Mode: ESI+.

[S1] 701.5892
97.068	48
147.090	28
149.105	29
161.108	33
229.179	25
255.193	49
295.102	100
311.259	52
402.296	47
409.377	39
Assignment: No annotation. Elutes at 637 s.

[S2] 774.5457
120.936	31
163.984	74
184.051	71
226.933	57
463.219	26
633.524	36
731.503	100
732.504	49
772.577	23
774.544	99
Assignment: Tentative composition C43H78NNaO7P+. Another ion of the same compound would help confirm this. Elutes at 731 s.

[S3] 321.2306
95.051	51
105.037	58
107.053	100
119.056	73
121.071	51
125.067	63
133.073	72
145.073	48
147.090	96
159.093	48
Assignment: Unassigned. Elutes at 738 s.

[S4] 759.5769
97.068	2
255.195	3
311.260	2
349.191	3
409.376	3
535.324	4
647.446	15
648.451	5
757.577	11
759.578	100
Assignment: Unknown. Elutes at 721 s.

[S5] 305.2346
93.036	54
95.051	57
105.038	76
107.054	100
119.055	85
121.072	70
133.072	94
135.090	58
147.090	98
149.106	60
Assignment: No confident match or formula. Elutes at 749 s.

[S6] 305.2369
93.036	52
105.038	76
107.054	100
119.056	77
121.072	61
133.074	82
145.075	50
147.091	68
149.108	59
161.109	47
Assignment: Unknown. Elutes at 750 s.

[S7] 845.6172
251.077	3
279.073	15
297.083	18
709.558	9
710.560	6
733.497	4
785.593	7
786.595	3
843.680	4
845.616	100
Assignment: Losses from the precursor: C2H4O2 to 785.593. Elutes at 706 s.

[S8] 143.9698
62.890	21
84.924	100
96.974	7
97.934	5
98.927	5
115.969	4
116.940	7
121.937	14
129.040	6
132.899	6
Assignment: Reads as inorganic or metal-containing ion. Elutes at 739 s.

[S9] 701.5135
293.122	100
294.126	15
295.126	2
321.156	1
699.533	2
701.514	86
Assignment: Tentative formulas, best first: C38H73N2O7S+, score 0.09. Elutes at 718 s.

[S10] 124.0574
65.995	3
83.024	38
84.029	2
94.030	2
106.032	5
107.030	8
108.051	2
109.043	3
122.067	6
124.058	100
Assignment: Losses from the precursor: NH3 to 107.030. Elutes at 732 s.

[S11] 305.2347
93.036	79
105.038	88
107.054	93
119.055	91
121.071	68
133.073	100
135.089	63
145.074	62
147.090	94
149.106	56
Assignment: No annotation. Elutes at 748 s.

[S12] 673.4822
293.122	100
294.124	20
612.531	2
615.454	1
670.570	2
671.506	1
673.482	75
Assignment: Tentative formulas, best first: C37H70O8P+, score 0.46. Elutes at 680 s.

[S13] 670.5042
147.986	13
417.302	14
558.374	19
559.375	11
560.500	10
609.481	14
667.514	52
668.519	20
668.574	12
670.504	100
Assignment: Unknown. Elutes at 624 s.

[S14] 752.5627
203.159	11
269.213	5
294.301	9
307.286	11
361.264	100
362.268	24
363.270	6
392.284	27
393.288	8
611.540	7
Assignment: The ion is C43H79NO7P+. A better scan would help confirm this. Elutes at 728 s.

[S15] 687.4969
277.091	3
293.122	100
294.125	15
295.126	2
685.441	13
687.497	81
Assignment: Tentative formulas, best first: C38H72O8P+, score 0.63. If right, neutral C38H71O8P, [M+H]+. Elutes at 698 s.

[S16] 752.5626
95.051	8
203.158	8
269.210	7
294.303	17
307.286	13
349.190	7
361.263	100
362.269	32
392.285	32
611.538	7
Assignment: The ion is C43H79NO7P+. A better scan would help confirm this. Elutes at 726 s.

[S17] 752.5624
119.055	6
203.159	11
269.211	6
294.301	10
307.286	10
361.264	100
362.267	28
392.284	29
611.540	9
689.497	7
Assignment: The ion is C43H79NO7P+. Class: Glycerophospholipids. A better scan would help confirm this. Elutes at 729 s.
Peak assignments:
  269.211 C16H29O3+
  611.540 C41H71O3+

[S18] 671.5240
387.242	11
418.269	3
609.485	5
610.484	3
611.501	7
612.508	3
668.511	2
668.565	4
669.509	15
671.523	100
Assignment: Losses from the precursor: C2H4O2 to 611.501. Elutes at 635 s.

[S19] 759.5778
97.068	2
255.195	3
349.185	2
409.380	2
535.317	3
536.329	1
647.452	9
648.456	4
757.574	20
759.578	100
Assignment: Tentative composition C46H79O8+. Elutes at 718 s.

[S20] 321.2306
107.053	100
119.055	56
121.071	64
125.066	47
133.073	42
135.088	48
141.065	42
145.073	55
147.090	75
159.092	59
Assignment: Unassigned. Elutes at 741 s.

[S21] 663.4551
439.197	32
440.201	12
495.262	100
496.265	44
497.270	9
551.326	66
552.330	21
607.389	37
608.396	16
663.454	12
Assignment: The ion is C42H64O4P+. A better scan would help confirm this. Elutes at 661 s.

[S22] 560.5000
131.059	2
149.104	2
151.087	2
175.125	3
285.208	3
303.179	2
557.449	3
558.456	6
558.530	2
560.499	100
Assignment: Low-mass fragments fit 151.087 C8H11N2O+. Elutes at 634 s.

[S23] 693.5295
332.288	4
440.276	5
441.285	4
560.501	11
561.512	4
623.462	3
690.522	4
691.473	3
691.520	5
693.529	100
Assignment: Unknown. Elutes at 632 s.

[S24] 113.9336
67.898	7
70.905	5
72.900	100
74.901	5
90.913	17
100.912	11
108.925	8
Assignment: Reads as inorganic or metal-containing ion. Elutes at 751 s.

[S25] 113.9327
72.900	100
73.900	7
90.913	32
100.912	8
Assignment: Reads as inorganic or metal-containing ion. Elutes at 748 s.

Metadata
Sample origin: Sarcophyton glaucum
Instrument: maXis
Setting: Pinchers
Method: C18 reverse phase, ESI positive, maXis
Strain: S. glaucum clade D
Extract: dichloromethane-methanol (1:1)
Latitude and longitude as deposited: 7.34 N, 134.43 E
Material: soft coral crude extract
Dataset: Sarcophyton coral samples from Palau
